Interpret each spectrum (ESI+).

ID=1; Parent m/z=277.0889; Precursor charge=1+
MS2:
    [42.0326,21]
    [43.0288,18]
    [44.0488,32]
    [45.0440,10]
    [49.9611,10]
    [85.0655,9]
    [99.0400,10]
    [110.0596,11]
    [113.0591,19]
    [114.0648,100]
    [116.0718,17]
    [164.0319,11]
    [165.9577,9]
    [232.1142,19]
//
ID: Tentative composition C12H13N4O4+. This scan alone may not settle the call. (p = 0.77). RT = 1.6 min CE 20.
Peak assignments: 42.0326 C2H4N+; 44.0488 C2H6N+; 85.0655 C5H9O+; 110.0596 C6H8NO+; 113.0591 C6H9O2+; 114.0648 C4H8N3O+

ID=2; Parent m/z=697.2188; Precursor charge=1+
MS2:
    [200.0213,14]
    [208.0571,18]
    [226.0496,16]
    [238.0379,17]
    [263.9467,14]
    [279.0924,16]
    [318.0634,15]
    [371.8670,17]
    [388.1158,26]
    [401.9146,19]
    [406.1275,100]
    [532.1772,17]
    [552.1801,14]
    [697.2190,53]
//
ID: Tentatively 6'-SLN, CC(=O)NC1C(O)OC(CO)C(OC2OC(COC3(C(=O)O)CC(O)C(NC(C)=O)C(C(O)C(O)CO)O3)C(O)C(O)C2O)C1O or a related isomer (C25H42N2O19, [M+Na]+). (p = 0.55). RT = 1.6 min CE 20.
Peak assignments: 226.0496 C13H8NO3+; 263.9467 C2H2NO14+; 318.0634 C8H16NO12+; 388.1158 C14H23NNaO10+; 697.2190 C25H42N2NaO19+ (precursor)

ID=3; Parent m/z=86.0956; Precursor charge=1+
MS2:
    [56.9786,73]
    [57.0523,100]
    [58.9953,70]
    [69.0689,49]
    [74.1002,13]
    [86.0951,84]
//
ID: Tentative composition C5H12N+. Some main peaks are unassigned, so the spectrum may be mixed. RT = 1.6 min CE 20.

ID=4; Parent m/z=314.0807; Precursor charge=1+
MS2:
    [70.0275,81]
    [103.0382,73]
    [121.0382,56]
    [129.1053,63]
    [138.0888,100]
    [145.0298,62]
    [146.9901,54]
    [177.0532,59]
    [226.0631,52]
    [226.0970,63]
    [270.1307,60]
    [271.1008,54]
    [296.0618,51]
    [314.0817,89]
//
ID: Low-mass fragments fit 103.0382 C4H7O3+, 70.0275 C3H4NO+. No formula scored well. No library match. RT = 1.6 min CE 20.

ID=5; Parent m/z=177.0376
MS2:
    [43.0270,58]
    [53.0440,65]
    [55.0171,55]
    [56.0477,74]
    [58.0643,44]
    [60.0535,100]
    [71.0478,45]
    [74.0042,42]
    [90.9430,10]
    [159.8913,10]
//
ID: Composition C6H9O6+; not identified further. This scan alone may not settle the call. Some main peaks are unassigned, so the spectrum may be mixed. RT = 1.6 min CE 20.

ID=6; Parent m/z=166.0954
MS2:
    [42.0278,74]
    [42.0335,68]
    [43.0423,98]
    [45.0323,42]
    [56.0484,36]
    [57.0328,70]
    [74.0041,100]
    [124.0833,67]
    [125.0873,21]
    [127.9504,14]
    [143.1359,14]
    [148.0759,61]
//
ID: Low-mass fragments fit 57.0328 C3H5O+, 56.0484 C3H6N+, 45.0323 C2H5O+, 42.0335 C2H4N+. No formula scored well. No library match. RT = 1.6 min CE 20.

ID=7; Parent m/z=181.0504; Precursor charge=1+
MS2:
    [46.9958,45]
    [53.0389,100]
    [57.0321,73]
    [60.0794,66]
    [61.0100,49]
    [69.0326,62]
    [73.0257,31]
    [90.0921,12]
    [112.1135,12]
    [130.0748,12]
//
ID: Tentative composition C6H13O4S+. This scan alone may not settle the call. (p = 0.73). RT = 1.6 min CE 20.
Peak assignments: 46.9958 CH3S+; 53.0389 C4H5+; 57.0321 C3H5O+; 61.0100 C2H5S+; 69.0326 C4H5O+

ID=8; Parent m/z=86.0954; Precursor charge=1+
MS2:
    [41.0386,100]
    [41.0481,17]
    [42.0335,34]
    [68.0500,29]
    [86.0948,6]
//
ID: Tentatively Piperidine, C1CCNCC1 (C5H11N, [M+H]+). (p = 0.51). RT = 1.6 min CE 20.
Peak assignments: 41.0386 C3H5+ (loss of C2H7N); 42.0335 C2H4N+ (loss of C3H8); 86.0948 C5H12N+ (precursor)
Chance of each structure for C5H11N [M+H]+: Piperidine, C1CCNCC1: 51%; none of these: 49%

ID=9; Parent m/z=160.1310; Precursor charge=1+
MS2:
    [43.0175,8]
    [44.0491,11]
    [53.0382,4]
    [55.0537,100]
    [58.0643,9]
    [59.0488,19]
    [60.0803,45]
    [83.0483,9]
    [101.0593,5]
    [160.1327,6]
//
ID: Tentative composition C8H18NO2+. (p = 0.76). RT = 1.6 min CE 20.
Peak assignments: 43.0175 C2H3O+; 44.0491 C2H6N+; 53.0382 C4H5+; 55.0537 C4H7+; 58.0643 C3H8N+; 59.0488 C3H7O+; 60.0803 C3H10N+; 83.0483 C5H7O+ (loss of C3H11NO); 101.0593 C5H9O2+ (loss of C3H9N); 160.1327 C8H18NO2+ (precursor)

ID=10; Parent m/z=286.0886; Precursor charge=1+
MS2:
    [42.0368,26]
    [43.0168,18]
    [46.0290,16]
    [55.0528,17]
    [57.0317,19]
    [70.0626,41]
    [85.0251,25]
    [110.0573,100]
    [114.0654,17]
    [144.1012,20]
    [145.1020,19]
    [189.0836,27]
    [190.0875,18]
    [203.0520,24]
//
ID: Tentative composition C12H16NO7+. This scan alone may not settle the call. RT = 1.6 min CE 20.

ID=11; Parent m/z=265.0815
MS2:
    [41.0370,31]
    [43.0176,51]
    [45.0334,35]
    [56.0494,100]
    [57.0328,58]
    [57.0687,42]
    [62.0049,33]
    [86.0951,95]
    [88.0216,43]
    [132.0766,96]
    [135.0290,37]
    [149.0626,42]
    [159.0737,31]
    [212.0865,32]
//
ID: Precursor loses C8H13NO5 to 62.0049. Low-mass fragments fit 86.0951 C5H12N+, 57.0687 C4H9+, 57.0328 C3H5O+, 56.0494 C3H6N+, 45.0334 C2H5O+, 43.0176 C2H3O+, 41.0370 C3H5+. No formula scored well. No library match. RT = 1.6 min CE 20.

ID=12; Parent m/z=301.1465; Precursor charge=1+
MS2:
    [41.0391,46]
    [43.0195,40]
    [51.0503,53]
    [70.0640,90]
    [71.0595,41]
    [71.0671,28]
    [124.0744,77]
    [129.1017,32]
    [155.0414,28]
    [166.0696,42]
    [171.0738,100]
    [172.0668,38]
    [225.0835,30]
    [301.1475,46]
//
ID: Low-mass fragments fit 71.0595 C3H7N2+, 70.0640 C4H8N+, 41.0391 C3H5+. No formula scored well. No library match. RT = 1.6 min CE 20.

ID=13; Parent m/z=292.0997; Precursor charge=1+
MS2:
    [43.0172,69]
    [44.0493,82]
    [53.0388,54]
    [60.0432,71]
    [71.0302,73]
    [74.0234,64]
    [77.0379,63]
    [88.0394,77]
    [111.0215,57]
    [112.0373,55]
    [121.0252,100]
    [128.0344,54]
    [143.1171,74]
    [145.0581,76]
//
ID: Composition C11H18NO8+; not identified further. May be an in-source fragment. (p = 0.92). RT = 1.6 min CE 20.
Peak assignments: 43.0172 C2H3O+; 44.0493 C2H6N+; 53.0388 C4H5+; 60.0432 C2H6NO+; 74.0234 C2H4NO2+; 77.0379 C6H5+; 88.0394 C3H6NO2+; 112.0373 C5H6NO2+; 128.0344 C5H6NO3+

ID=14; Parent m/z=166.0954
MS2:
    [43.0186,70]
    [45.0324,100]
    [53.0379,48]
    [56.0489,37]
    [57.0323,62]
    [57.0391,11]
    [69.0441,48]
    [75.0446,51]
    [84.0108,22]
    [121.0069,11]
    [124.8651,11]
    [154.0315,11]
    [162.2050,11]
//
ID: Tentative composition C8H12N3O+. This scan alone may not settle the call. (p = 0.82). RT = 1.6 min CE 20.
Peak assignments: 43.0186 C2H3O+; 45.0324 C2H5O+; 53.0379 C4H5+; 56.0489 C3H6N+; 57.0323 C3H5O+; 69.0441 C3H5N2+ (loss of C5H7NO)

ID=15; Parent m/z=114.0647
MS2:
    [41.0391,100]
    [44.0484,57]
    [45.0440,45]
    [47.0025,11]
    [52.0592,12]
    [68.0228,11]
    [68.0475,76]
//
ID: Ion C4H8N3O+, likely [M+H]+ of C4H7N3O; structure open. This scan alone may not settle the call. (p = 0.90). RT = 1.6 min CE 20.
Peak assignments: 41.0391 C3H5+ (loss of CH3N3O); 44.0484 C2H6N+ (loss of C2H2N2O)

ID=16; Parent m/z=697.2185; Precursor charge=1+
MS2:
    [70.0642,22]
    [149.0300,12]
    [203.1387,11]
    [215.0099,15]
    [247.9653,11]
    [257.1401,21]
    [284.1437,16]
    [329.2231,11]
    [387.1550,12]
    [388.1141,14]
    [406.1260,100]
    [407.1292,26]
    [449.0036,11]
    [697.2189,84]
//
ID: Ion C25H42N2NaO19+, likely [M+Na]+ of C25H42N2O19; structure open. This scan alone may not settle the call. (p = 0.88). RT = 1.6 min CE 20.
Peak assignments: 70.0642 C4H8N+; 149.0300 C5H6N2NaO2+; 387.1550 C13H27N2O11+; 406.1260 C14H25NNaO11+; 697.2189 C25H42N2NaO19+ (precursor)
Chance of each structure for C25H42N2O19 [M+Na]+: CC(=O)NC(C=O)C(O)C(OC1OC(COC2(C(=O)O)CC(O)C(NC(C)=O)C(C(O)C(O)CO)O2)C(O)C(O)C1O)C(O)CO: 6%; 3'-SLN, CC(=O)NC1C(O)OC(CO)C(OC2OC(CO)C(O)C(OC3(C(=O)O)CC(O)C(NC(C)=O)C(C(O)C(O)CO)O3)C2O)C1O: 4%; Adgggg, CC(=O)NC1C(O)CC(OC2C(O)C(CO)OC(OC3C(O)C(CO)OC(O)C3NC(C)=O)C2O)(C(=O)O)OC1C(O)C(O)CO: 4%; 6'-SLN, CC(=O)NC1C(O)OC(CO)C(OC2OC(COC3(C(=O)O)CC(O)C(NC(C)=O)C(C(O)C(O)CO)O3)C(O)C(O)C2O)C1O: 3%; 3-Sialyl-N-acetyllactosamine, CC(=O)NC1OC(CO)C(OC2OC(CO)C(O)C(OC3(C(=O)O)CC(O)C(NC(C)=O)C(C(O)C(O)CO)O3)C2O)C(O)C1O: 3%; none of these: 80%

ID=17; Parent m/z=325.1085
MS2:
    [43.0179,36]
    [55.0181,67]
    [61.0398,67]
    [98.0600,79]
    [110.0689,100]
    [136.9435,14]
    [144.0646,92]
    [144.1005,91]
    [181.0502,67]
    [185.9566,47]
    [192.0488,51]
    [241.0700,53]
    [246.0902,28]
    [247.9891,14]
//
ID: Tentative composition C12H21O10+. This scan alone may not settle the call. Some main peaks are unassigned, so the spectrum may be mixed. RT = 1.6 min CE 20.

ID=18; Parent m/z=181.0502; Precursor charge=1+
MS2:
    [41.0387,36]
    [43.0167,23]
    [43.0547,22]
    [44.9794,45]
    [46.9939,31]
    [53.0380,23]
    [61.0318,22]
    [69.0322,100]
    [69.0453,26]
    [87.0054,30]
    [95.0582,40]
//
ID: Tentative composition C6H13O4S+. This scan alone may not settle the call. (p = 0.73). RT = 1.6 min CE 20.
Peak assignments: 41.0387 C3H5+; 43.0167 C2H3O+; 43.0547 C3H7+; 44.9794 CHS+; 46.9939 CH3S+; 53.0380 C4H5+; 69.0322 C4H5O+; 87.0054 C3H3O3+ (loss of C3H10OS)

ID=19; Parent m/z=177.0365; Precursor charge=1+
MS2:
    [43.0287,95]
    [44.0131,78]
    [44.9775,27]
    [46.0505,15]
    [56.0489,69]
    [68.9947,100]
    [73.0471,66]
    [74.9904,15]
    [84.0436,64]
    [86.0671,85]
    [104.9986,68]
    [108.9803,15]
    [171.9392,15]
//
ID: Composition C6H9O6+; not identified further. This scan alone may not settle the call. Some main peaks are unassigned, so the spectrum may be mixed. RT = 1.6 min CE 20.

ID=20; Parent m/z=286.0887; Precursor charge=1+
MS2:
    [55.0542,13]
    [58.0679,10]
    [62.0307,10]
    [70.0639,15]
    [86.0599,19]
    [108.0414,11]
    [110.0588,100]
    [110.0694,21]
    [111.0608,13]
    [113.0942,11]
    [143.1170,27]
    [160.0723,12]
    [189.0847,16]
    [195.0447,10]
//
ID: Tentative composition C12H16NO7+. This scan alone may not settle the call. (p = 0.84). RT = 1.6 min CE 20.
Peak assignments: 55.0542 C4H7+; 70.0639 C4H8N+; 86.0599 C4H8NO+; 110.0588 C6H8NO+; 113.0942 C7H13O+
Chance of each structure for C12H15NO7 [M+H]+: Nc1ccc(OC2OC(C(=O)O)C(O)C(O)C2O)cc1: 15%; Nc1ccccc1OC1OC(C(=O)O)C(O)C(O)C1O: 7%; none of these: 78%

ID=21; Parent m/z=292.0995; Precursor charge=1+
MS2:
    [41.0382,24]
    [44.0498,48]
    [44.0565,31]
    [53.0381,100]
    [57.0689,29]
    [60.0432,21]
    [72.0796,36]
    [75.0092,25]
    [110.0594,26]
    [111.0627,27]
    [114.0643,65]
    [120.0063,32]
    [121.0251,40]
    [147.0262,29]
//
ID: Tentative composition C11H18NO8+. This scan alone may not settle the call. (p = 0.83). RT = 1.6 min CE 20.
Peak assignments: 41.0382 C3H5+; 44.0498 C2H6N+; 53.0381 C4H5+; 57.0689 C4H9+; 60.0432 C2H6NO+; 72.0796 C4H10N+; 110.0594 C6H8NO+; 147.0262 C5H7O5+
Chance of each structure: 5-N-Acetyl-2-deoxy-2,3-didehydro-neuraminic acid, CC(=O)NC1C(O)C=C(C(=O)O)OC1C(O)C(O)CO as [M+H]+: 33%; N-acetylneuraminate, CC(=O)NC1C(O)CC(O)(C(=O)O)OC1C(O)C(O)CO as [M+H-H2O]+: 5%; CC(=O)NC(C(O)C(O)CO)C1OC(O)(C(=O)O)CC1O as [M+H-H2O]+: 3%; none of these: 59%

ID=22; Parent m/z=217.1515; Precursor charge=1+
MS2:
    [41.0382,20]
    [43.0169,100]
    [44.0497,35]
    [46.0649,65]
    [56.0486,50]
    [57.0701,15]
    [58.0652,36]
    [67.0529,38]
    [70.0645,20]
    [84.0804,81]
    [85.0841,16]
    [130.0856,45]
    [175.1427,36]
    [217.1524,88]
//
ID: Tentatively N2-acetyl,N6,N6-dimethyllysine, CC(=O)NC(CCCCN(C)C)C(=O)O (C10H20N2O3, [M+H]+). (p = 0.70). RT = 1.6 min CE 20.
Peak assignments: 41.0382 C3H5+; 43.0169 C2H3O+; 44.0497 C2H6N+; 46.0649 C2H8N+; 56.0486 C3H6N+; 57.0701 C4H9+; 58.0652 C3H8N+; 67.0529 C5H7+; 70.0645 C4H8N+; 84.0804 C5H10N+; 130.0856 C6H12NO2+ (loss of C4H9NO); 175.1427 C8H19N2O2+ (loss of C2H2O); 217.1524 C10H21N2O3+ (precursor)
Chance of each structure for C10H20N2O3 [M+H]+: N2-acetyl,N6,N6-dimethyllysine, CC(=O)NC(CCCCN(C)C)C(=O)O: 70%; none of these: 30%

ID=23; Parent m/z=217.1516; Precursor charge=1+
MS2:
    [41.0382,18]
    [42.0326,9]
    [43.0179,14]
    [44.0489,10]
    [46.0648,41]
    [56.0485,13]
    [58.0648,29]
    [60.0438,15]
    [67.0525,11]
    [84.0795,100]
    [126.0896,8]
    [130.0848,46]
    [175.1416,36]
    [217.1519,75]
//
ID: Tentatively N2-acetyl,N6,N6-dimethyllysine, CC(=O)NC(CCCCN(C)C)C(=O)O (C10H20N2O3, [M+H]+). (p = 0.70). RT = 1.6 min CE 20.
Peak assignments: 41.0382 C3H5+; 42.0326 C2H4N+; 43.0179 C2H3O+; 44.0489 C2H6N+; 46.0648 C2H8N+; 56.0485 C3H6N+; 58.0648 C3H8N+; 60.0438 C2H6NO+; 67.0525 C5H7+; 84.0795 C5H10N+; 126.0896 C7H12NO+ (loss of C3H9NO2); 130.0848 C6H12NO2+ (loss of C4H9NO); 175.1416 C8H19N2O2+ (loss of C2H2O); 217.1519 C10H21N2O3+ (precursor)
Chance of each structure for C10H20N2O3 [M+H]+: N2-acetyl,N6,N6-dimethyllysine, CC(=O)NC(CCCCN(C)C)C(=O)O: 70%; none of these: 30%

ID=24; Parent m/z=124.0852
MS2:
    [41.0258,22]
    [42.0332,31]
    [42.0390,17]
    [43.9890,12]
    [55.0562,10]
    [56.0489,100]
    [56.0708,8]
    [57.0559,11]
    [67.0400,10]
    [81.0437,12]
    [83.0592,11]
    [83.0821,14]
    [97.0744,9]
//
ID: Ion C6H10N3+, likely [M+H]+ of C6H9N3; structure open. This scan alone may not settle the call. (p = 0.92). RT = 1.6 min CE 20.
Peak assignments: 42.0332 C2H4N+ (loss of C4H6N2); 56.0489 C3H6N+ (loss of C3H4N2); 81.0437 C4H5N2+ (loss of C2H5N); 83.0592 C4H7N2+ (loss of C2H3N); 97.0744 C5H9N2+ (loss of HCN)

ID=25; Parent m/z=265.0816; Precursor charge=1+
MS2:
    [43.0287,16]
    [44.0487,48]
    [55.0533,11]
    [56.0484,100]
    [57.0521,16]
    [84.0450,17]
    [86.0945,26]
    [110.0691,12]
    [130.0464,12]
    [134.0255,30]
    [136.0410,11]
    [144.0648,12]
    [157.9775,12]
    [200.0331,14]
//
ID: Precursor loses C5H7NO3 to 136.0410. Low-mass fragments fit 86.0945 C5H12N+, 84.0450 C4H6NO+, 56.0484 C3H6N+, 55.0533 C4H7+, 44.0487 C2H6N+. No formula scored well. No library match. RT = 1.6 min CE 20.

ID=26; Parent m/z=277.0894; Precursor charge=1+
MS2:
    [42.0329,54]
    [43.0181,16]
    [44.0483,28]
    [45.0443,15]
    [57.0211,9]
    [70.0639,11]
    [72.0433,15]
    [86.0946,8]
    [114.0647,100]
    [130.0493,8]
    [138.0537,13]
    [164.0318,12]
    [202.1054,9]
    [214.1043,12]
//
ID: Tentative composition C12H13N4O4+. This scan alone may not settle the call. (p = 0.78). RT = 1.6 min CE 20.
Peak assignments: 42.0329 C2H4N+; 43.0181 C2H3O+; 44.0483 C2H6N+; 70.0639 C4H8N+; 72.0433 C3H6NO+; 114.0647 C4H8N3O+; 130.0493 C5H8NO3+; 138.0537 C7H8NO2+

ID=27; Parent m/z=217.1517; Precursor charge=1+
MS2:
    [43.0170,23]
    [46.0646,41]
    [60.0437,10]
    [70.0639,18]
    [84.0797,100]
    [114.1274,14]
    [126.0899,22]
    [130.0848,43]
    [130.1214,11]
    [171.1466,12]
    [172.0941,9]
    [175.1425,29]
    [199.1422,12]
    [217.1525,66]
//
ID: Likely N2-acetyl,N6,N6-dimethyllysine, CC(=O)NC(CCCCN(C)C)C(=O)O (C10H20N2O3, [M+H]+). Class: Carboxylic acids and derivatives. (p = 0.71). RT = 1.6 min CE 20.
Peak assignments: 43.0170 C2H3O+; 46.0646 C2H8N+; 60.0437 C2H6NO+; 70.0639 C4H8N+; 84.0797 C5H10N+; 114.1274 C7H16N+; 126.0899 C7H12NO+ (loss of C3H9NO2); 130.0848 C6H12NO2+ (loss of C4H9NO); 130.1214 C7H16NO+ (loss of C3H5NO2); 171.1466 C9H19N2O+ (loss of CH2O2); 172.0941 C8H14NO3+ (loss of C2H7N); 175.1425 C8H19N2O2+ (loss of C2H2O); 199.1422 C10H19N2O2+ (loss of H2O); 217.1525 C10H21N2O3+ (precursor)
Chance of each structure for C10H20N2O3 [M+H]+: N2-acetyl,N6,N6-dimethyllysine, CC(=O)NC(CCCCN(C)C)C(=O)O: 71%; none of these: 29%

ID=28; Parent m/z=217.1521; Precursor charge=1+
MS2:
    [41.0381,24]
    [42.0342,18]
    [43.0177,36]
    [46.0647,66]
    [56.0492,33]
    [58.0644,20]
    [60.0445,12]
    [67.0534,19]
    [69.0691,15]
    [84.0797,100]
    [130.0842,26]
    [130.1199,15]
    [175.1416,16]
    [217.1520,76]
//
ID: Tentatively N2-acetyl,N6,N6-dimethyllysine, CC(=O)NC(CCCCN(C)C)C(=O)O (C10H20N2O3, [M+H]+). Class: Carboxylic acids and derivatives. (p = 0.70). RT = 1.6 min CE 20.
Peak assignments: 41.0381 C3H5+; 42.0342 C2H4N+; 43.0177 C2H3O+; 46.0647 C2H8N+; 56.0492 C3H6N+; 58.0644 C3H8N+; 60.0445 C2H6NO+; 67.0534 C5H7+; 69.0691 C5H9+; 84.0797 C5H10N+; 130.0842 C6H12NO2+ (loss of C4H9NO); 175.1416 C8H19N2O2+ (loss of C2H2O); 217.1520 C10H21N2O3+ (precursor)
Chance of each structure for C10H20N2O3 [M+H]+: N2-acetyl,N6,N6-dimethyllysine, CC(=O)NC(CCCCN(C)C)C(=O)O: 70%; none of these: 30%

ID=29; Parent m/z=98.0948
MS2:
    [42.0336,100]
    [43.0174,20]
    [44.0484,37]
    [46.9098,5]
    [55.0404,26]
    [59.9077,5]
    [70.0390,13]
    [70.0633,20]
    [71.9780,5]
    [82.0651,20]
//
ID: Composition C6H12N+; not identified further. This scan alone may not settle the call. (p = 0.98). RT = 1.6 min CE 20.
Peak assignments: 42.0336 C2H4N+ (loss of C4H8); 44.0484 C2H6N+ (loss of C4H6); 70.0633 C4H8N+ (loss of C2H4); 82.0651 C5H8N+ (loss of CH4)
Chance of each structure: 1-methylpiperidin-3-ol, CN1CCCC(O)C1 as [M+H-H2O]+: 9%; 1-methyl-1-azoniabicyclo[3.1.0]hexane, C[N+]12CCCC1C2 as [M]+: 4%; 1-ethyl-3,4-dihydro-2H-pyrrol-1-ium, CC[N+]1=CCCC1 as [M]+: 3%; none of these: 84%

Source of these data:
Organism: Homo sapiens
MS platform: Bruker TIMS tof MS
Sample metadata: extract: FASP filtrate; material: urine; factor: Metabolite peak Area; sample source: Urine
Dataset: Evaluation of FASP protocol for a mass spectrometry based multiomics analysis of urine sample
